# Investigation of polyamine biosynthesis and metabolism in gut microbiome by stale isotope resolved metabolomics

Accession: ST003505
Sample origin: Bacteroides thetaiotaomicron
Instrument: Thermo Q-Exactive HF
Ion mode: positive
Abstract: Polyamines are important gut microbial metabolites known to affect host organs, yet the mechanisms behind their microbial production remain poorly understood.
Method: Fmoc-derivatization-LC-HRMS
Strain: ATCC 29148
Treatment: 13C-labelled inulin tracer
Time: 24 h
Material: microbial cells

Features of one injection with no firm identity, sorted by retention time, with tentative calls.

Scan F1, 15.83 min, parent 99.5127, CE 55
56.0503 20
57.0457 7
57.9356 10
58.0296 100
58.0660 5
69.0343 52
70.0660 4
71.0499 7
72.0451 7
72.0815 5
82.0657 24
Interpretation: No confident formula. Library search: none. The spectrum may be mixed.

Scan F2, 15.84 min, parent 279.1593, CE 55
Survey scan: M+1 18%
57.0707 8 C4H9+
67.0550 6 C5H7+
81.0705 10 C6H9+ (C10H14O4 lost)
95.0859 5 C7H11+ (C9H12O4 lost)
121.0284 6 C7H5O2+ (C9H18O2 lost)
127.8919 4
149.0236 100 C8H5O3+ (C8H18O lost)
159.9801 3
219.0576 4
Interpretation: Ion C16H23O4+, likely [M+H]+ of C16H22O4; structure open. (p = 0.98).
Ranked candidates for C16H22O4 [M+H]+: 0.30 Dibutyl phthalate, CCCCOC(=O)c1ccccc1C(=O)OCCCC | 0.08 Diisobutyl phthalate, CC(C)COC(=O)c1ccccc1C(=O)OCC(C)C | 0.62 none of these

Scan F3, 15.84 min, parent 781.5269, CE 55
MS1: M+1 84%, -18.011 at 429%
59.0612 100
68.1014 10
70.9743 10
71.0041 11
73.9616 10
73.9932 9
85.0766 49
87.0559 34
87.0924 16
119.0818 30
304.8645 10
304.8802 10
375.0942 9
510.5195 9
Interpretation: By mass alone: 119.0818 C4H11N2O2+, 87.0924 C4H11N2+, 87.0559 C3H7N2O+, 85.0766 C4H9N2+. No confident formula. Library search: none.

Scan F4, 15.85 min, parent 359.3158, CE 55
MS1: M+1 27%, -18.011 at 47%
55.0551 24 C4H7+
57.0707 100 C4H9+
67.0550 18 C5H7+
69.0706 22 C5H9+
71.0863 67 C5H11+
81.0706 46 C6H9+
85.1018 23 C6H13+
95.0862 69 C7H11+
109.1017 27 C8H13+
207.1951 17
207.2046 22
227.0225 26
229.0014 36
304.8832 17
Interpretation: Likely the lipid MG 18:0 (C21H42O4, [M+H]+). (p = 0.89)

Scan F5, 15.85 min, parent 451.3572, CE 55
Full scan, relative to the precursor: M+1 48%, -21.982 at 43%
57.0707 48 C4H9+
65.9499 22
95.0862 27 C7H11+
102.8980 26
105.0341 47 C7H5O+
146.0122 21
154.0776 22 C12H10+•
171.0805 53 C12H11O+
185.0966 31 C13H13O+
187.0752 100 C12H11O2+
388.2866 25
434.3292 23
435.9881 25
437.3874 23
Interpretation: [M+H]+ of C31H46O2; a weak lead is Phylloquinone, CC(=CCC1=C(C)C(=O)c2ccccc2C1=O)CCCC(C)CCCC(C)CCCC(C)C or something close to it. Class: Prenol lipids. (p = 0.60).
Ranked candidates for C31H46O2 [M+H]+: 0.39 Phylloquinone, CC(=CCC1=C(C)C(=O)c2ccccc2C1=O)CCCC(C)CCCC(C)CCCC(C)C | 0.16 Cc1c2c(c3ccccc3c1O)OC(C)(CCCC(C)CCCC(C)CCCC(C)C)C=C2 | 0.06 CC(=CCC1=C(C)C(=O)c2ccccc2C1=O)CCCCC(C)CCCC(C)CCC(C)C | 0.39 none of these

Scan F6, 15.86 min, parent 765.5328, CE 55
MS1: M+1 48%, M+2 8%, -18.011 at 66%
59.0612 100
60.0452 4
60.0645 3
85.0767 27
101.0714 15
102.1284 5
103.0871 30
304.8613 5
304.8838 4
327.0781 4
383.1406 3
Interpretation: By mass alone: 103.0871 C4H11N2O+, 102.1284 C6H16N+, 101.0714 C4H9N2O+, 85.0767 C4H9N2+. No confident formula. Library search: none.

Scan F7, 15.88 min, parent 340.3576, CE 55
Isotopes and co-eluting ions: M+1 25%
55.0551 18 C4H7+
57.0707 85 C4H9+
67.0550 10 C5H7+
69.0707 23 C5H9+
71.0863 30 C5H11+
74.0608 35 C3H8NO+
83.0863 15 C6H11+
85.1018 10 C6H13+
88.0763 100 C4H10NO+
95.0860 11 C7H11+
102.0918 59 C5H12NO+
116.1072 14 C6H14NO+
304.8770 10
340.3576 92 C22H46NO+ (precursor)
Interpretation: [M+H]+ of C22H45NO; a weak lead is Docosanamide, CCCCCCCCCCCCCCCCCCCCCC(N)=O or something close to it. (p = 0.64).
Ranked candidates for C22H45NO [M+H]+: 0.64 Docosanamide, CCCCCCCCCCCCCCCCCCCCCC(N)=O | 0.36 none of these

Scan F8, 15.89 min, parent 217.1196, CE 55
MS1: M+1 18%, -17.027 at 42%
68.0503 32 C4H6N+ (C6H7N5 lost)
71.0658 30
107.0610 30 C6H7N2+ (C4H6N4 lost)
108.0559 34 C5H6N3+ (C5H7N3 lost)
110.0717 31 C5H8N3+ (C5H5N3 lost)
134.0713 100 C7H8N3+ (C3H5N3 lost)
135.0669 50 C6H7N4+ (C4H6N2 lost)
135.0791 30 C7H9N3+•
138.9945 71
148.0863 31
149.0821 50 C7H9N4+ (C3H4N2 lost)
158.0711 42 C9H8N3+ (CH5N3 lost)
175.0980 74 C9H11N4+ (CH2N2 lost)
176.0932 28 C8H10N5+ (C2H3N lost)
Interpretation: Best ion formula, uncertain: C10H13N6+. A better scan would help confirm this. (p = 0.72).
Ranked candidates for C10H12N6 [M+H]+: 0.16 N#CCN(CC#N)CCN(CC#N)CC#N | 0.84 none of these

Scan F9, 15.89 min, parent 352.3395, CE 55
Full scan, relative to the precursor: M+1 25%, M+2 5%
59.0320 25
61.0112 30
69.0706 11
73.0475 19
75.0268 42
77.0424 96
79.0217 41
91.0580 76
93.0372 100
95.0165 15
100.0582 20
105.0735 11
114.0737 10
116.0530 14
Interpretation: By mass alone: 69.0706 C5H9+. No confident formula. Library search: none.

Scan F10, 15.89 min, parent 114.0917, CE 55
55.0551 5 C4H7+ (C2H5NO lost)
56.0503 7 C3H6N+ (C3H6O lost)
69.0706 11 C5H9+ (CH3NO lost)
70.0658 6 C4H8N+ (C2H4O lost)
72.0815 16 C4H10N+ (C2H2O lost)
72.9379 34
73.0767 6
79.0549 16 C6H7+ (H2O + NH3 lost)
90.9483 20
96.0813 15 C6H10N+ (H2O lost)
97.0653 4 C6H9O+ (NH3 lost)
97.0765 4
108.9588 4
114.0917 100 C6H12NO+ (precursor)
Interpretation: Ion formula C6H12NO+; adduct and structure open. (p = 1.00) The spectrum may be mixed.

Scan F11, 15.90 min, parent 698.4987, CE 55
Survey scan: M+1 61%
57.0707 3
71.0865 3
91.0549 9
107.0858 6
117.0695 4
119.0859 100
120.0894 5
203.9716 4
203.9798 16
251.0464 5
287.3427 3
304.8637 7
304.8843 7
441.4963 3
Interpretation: By mass alone: 119.0859 C9H11+, 107.0858 C8H11+, 91.0549 C7H7+. No confident formula. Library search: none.

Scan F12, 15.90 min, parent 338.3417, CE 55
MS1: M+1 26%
55.0551 67 C4H7+
57.0707 66 C4H9+
67.0549 24 C5H7+
69.0706 100 C5H9+
71.0863 37 C5H11+
81.0705 39 C6H9+
83.0862 66 C6H11+
93.0704 27 C7H9+
95.0861 39 C7H11+
97.0653 23 C6H9O+
97.1017 41 C7H13+
100.0763 22 C5H10NO+
107.0860 23 C8H11+
121.1014 21 C9H13+
Interpretation: A weak lead: FA 22:1 amide, C22H43NO, [M+H]+. (p = 0.55)

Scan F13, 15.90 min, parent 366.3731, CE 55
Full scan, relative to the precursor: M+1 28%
55.0551 68 C4H7+
57.0707 69 C4H9+
67.0549 33 C5H7+
69.0706 100 C5H9+
71.0861 26 C5H11+
79.0548 15 C6H7+
81.0705 51 C6H9+
83.0862 68 C6H11+
93.0705 30 C7H9+
95.0861 36 C7H11+
97.0653 19 C6H9O+
97.1017 41 C7H13+
107.0859 24 C8H11+
121.1013 22 C9H13+
Interpretation: Ion C24H48NO+, likely [M+H]+ of C24H47NO; structure open. (p = 0.87)

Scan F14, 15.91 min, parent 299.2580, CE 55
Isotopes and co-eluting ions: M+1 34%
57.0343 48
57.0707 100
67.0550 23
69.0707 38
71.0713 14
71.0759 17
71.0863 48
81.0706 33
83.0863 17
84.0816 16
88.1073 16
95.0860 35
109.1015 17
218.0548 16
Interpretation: By mass alone: 109.1015 C8H13+, 95.0860 C7H11+, 84.0816 C5H10N+, 83.0863 C6H11+, 81.0706 C6H9+, 71.0863 C5H11+, 67.0550 C5H7+. No confident formula. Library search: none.

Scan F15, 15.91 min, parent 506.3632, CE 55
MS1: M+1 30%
69.0706 8 C5H9+
70.0658 8 C4H8N+
71.0112 7
71.0298 6
73.9554 9
74.0727 8
83.0864 7 C6H11+
178.0779 53 C14H10+•
179.0858 100 C14H11+
304.8670 30
319.1335 7
429.6637 8
Interpretation: Best ion formula, uncertain: C33H48NO3+. (p = 0.72)

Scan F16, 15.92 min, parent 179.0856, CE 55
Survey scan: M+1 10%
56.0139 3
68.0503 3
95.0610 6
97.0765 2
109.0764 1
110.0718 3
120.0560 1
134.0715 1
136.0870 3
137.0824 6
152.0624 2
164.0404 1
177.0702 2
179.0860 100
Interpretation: No confident formula. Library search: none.

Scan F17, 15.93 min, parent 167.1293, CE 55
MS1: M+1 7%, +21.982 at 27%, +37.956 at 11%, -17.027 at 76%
56.0503 36 C3H6N+ (C5H9N3 lost)
83.0611 30 C4H7N2+ (C4H8N2 lost)
109.0764 55 C6H9N2+ (C2H6N2 lost)
110.0717 26 C5H8N3+ (C3H7N lost)
112.0874 25 C5H10N3+ (C3H5N lost)
117.9598 57
118.9677 100
122.0716 32 C6H8N3+ (C2H7N lost)
124.0872 70 C6H10N3+ (C2H5N lost)
125.0824 81 C5H9N4+ (C3H6 lost)
126.1029 26 C6H12N3+ (C2H3N lost)
149.0237 30
150.1029 34 C8H12N3+ (NH3 lost)
167.1294 72 C8H15N4+ (precursor)
Interpretation: Best ion formula, uncertain: C8H15N4+. (p = 0.81)

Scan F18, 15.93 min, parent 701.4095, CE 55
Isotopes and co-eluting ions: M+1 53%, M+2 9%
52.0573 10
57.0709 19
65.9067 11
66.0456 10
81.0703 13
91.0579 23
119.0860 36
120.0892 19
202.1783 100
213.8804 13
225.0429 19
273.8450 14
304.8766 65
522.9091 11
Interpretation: Ion formula C42H63KO4P+; adduct and structure open. This ion alone may not settle the call. Much of the strong signal is not assigned to this ion.

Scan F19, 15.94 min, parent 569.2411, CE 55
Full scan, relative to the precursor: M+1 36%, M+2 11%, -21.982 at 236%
55.0551 32 C4H7+
57.0708 65 C4H9+
60.0452 32 C2H6NO+
67.0550 65 C5H7+
70.0659 39 C4H8N+
81.0706 56 C6H9+
95.0859 56 C7H11+
102.0920 37 C5H12NO+
178.0778 34 C14H10+•
179.0858 100 C14H11+
240.9841 34
274.9887 33
304.8601 60
304.8820 93
Interpretation: Ion C35H34N2NaO4+, likely [M+Na]+ of C35H34N2O4; structure open. This ion alone may not settle the call. (p = 0.81)

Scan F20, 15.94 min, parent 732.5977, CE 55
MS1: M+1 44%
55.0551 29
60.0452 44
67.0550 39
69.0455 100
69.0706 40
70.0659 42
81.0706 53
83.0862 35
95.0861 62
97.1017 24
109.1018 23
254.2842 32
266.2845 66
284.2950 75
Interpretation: By mass alone: 109.1018 C8H13+, 97.1017 C7H13+, 95.0861 C7H11+, 83.0862 C6H11+, 81.0706 C6H9+, 70.0659 C4H8N+, 69.0706 C5H9+, 69.0455 C3H5N2+, 67.0550 C5H7+. No confident formula. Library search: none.

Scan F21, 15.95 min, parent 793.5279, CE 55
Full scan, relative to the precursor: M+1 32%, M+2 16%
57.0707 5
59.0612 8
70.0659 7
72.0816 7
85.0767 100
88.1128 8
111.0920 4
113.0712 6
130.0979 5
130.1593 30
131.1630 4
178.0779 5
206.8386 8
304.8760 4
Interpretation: By mass alone: 130.1593 C8H20N+, 113.0712 C5H9N2O+, 88.1128 C5H14N+, 85.0767 C4H9N2+, 72.0816 C4H10N+, 70.0659 C4H8N+. No confident formula. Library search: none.

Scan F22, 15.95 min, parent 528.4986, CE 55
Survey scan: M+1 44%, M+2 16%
55.0551 62 C4H7+
57.0707 72 C4H9+
60.0453 65 C2H6NO+
67.0551 79 C5H7+
69.0706 100 C5H9+
70.0660 47 C4H8N+
81.0705 69 C6H9+
83.0862 51 C6H11+
95.0862 87 C7H11+
97.1018 43 C7H13+
238.2533 50 C16H32N+
252.2689 45 C17H34N+
270.2792 41
304.8628 78
Interpretation: Likely the lipid Cer 32:0;O3 (C32H65NO4, [M+H]+). (p = 0.75)

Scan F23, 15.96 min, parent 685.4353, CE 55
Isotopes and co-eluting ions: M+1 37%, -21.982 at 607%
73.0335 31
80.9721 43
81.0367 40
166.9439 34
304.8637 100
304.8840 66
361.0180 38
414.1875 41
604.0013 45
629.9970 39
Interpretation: Ion formula C42H63NaO4P+; adduct and structure open. This ion alone may not settle the call. Much of the strong signal is not assigned to this ion.

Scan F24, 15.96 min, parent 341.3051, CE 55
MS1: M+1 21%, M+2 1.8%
55.0551 20 C4H7+
57.0344 22 C3H5O+
57.0707 100 C4H9+
67.0550 13 C5H7+
69.0706 24 C5H9+
71.0863 45 C5H11+
74.0608 20
81.0706 19 C6H9+
83.0862 12 C6H11+
85.1018 19 C6H13+
88.0763 57
95.0861 16 C7H11+
102.0919 34
116.1076 11
Interpretation: Likely the lipid MG 18:0 (C21H42O4, [M+H-H2O]+). (p = 0.77)

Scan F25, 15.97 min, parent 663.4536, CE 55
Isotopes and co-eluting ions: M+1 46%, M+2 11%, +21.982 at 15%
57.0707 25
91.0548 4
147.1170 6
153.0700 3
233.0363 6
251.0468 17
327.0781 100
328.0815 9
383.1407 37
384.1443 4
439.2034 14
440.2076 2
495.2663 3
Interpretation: Ion C42H64O4P+, likely [M+H]+ of C42H63O4P; structure open.

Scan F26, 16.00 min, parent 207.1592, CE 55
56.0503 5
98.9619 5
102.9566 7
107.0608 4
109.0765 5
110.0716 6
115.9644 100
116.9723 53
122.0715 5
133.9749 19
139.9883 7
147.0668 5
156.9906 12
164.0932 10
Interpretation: Best ion formula, uncertain: C10H23O4+. The call may need more than this one scan. Much of the strong signal is not assigned to this ion. The spectrum may be mixed.

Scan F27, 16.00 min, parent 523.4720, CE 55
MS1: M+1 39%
55.0550 47 C4H7+
57.0707 100 C4H9+
67.0550 74 C5H7+
69.0706 37 C5H9+
71.0863 74 C5H11+
81.0706 63 C6H9+
83.0862 16 C6H11+
85.1017 37 C6H13+
95.0860 97 C7H11+
109.1016 36 C8H13+
123.1169 15 C9H15+
178.0779 44
179.0857 85
180.0891 14
Interpretation: Ion C33H63O4+, likely [M+H-H2O]+ of C33H64O5; structure open. (p = 0.90)

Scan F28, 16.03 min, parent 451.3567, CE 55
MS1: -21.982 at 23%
57.0708 24 C4H9+
105.0340 28 C7H5O+
131.0857 15 C10H11+
157.0652 17 C11H9O+
159.0805 23 C11H11O+
171.0806 32 C12H11O+
179.0857 17 C14H11+
185.0963 21 C13H13O+
187.0756 100 C12H11O2+
197.0962 14 C14H13O+
199.0758 24 C13H11O2+
204.9015 17
213.0911 18 C14H13O2+
304.8724 15
Interpretation: [M+H]+ of C31H46O2; a weak lead is Phylloquinone, CC(=CCC1=C(C)C(=O)c2ccccc2C1=O)CCCC(C)CCCC(C)CCCC(C)C or something close to it. A better scan would help confirm this. (p = 0.55).
Ranked candidates for C31H46O2 [M+H]+: 0.31 Phylloquinone, CC(=CCC1=C(C)C(=O)c2ccccc2C1=O)CCCC(C)CCCC(C)CCCC(C)C | 0.13 Cc1c2c(c3ccccc3c1O)OC(C)(CCCC(C)CCCC(C)CCCC(C)C)C=C2 | 0.05 CC(=CCC1=C(C)C(=O)c2ccccc2C1=O)CCCCC(C)CCCC(C)CCC(C)C | 0.51 none of these

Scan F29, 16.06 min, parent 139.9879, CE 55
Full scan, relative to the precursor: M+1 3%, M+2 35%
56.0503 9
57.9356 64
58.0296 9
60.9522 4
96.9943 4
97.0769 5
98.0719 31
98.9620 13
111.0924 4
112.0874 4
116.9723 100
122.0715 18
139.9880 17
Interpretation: No confident formula. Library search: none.
